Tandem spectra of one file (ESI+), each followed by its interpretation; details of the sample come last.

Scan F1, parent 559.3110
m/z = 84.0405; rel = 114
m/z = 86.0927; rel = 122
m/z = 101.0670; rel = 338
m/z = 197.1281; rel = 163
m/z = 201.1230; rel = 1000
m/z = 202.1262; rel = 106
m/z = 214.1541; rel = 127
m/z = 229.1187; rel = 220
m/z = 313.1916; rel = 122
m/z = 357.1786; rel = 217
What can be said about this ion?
C24H43N6O9+; most likely C24H42N6O9 as [M+H]+. No structure assigned. RT = 3.6 min.
Annotated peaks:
- m/z 197.1281 C8H15N5O+•
- m/z 229.1187 C10H17N2O4+
- m/z 357.1786 C15H25N4O6+
Ranked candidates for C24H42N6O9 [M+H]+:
- CC(C)CC(NC(=O)C(N)CC(=O)O)C(=O)NC(CCC(N)=O)C(=O)NC(CC(C)C)C(=O)NC(C)C(=O)O (in silico) 10%
- none of these 90%

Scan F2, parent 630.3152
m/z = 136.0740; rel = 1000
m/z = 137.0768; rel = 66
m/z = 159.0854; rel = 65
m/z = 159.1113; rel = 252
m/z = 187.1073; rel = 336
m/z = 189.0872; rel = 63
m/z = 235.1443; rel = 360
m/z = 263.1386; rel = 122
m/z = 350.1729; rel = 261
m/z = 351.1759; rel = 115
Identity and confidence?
C31H44N5O9+; most likely C31H43N5O9 as [M+H]+. No structure assigned. RT = 3.7 min.
Annotated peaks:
- m/z 189.0872 C7H13N2O4+
- m/z 235.1443 C13H19N2O2+
- m/z 350.1729 C17H24N3O5+
Ranked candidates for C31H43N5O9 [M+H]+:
- CC(C)C(NC(=O)C(N)Cc1ccc(O)cc1)C(=O)NC(CO)C(=O)NC(C(=O)NC(Cc1ccc(O)cc1)C(=O)O)C(C)C (in silico) 11%
- none of these 89%

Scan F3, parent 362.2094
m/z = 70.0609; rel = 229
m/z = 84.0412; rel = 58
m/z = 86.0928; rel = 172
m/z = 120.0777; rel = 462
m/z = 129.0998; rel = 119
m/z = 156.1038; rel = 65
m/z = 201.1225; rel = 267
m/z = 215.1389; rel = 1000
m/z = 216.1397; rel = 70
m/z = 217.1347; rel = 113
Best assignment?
Tentatively Phe-Pro-Val, CC(C)C(NC(=O)C1CCCN1C(=O)C(N)Cc1ccccc1)C(=O)O or a related isomer (C19H27N3O4, [M+H]+). RT = 3.6 min.
Annotated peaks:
- m/z 215.1389 C10H19N2O3+ (loss of C9H9NO)
- m/z 217.1347 C13H17N2O+ (loss of C6H11NO3)
Ranked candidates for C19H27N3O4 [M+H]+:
- Phe-Pro-Val, CC(C)C(NC(=O)C1CCCN1C(=O)C(N)Cc1ccccc1)C(=O)O 60%
- none of these 40%

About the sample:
Sample origin: Homo sapiens
MS platform: maXis
Extract: ethyl acetate and methanol
Material: sputum
Method: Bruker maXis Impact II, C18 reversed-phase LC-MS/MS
Clinical group: cystic fibrosis
Project: Longitudinal CF Sputum Samples
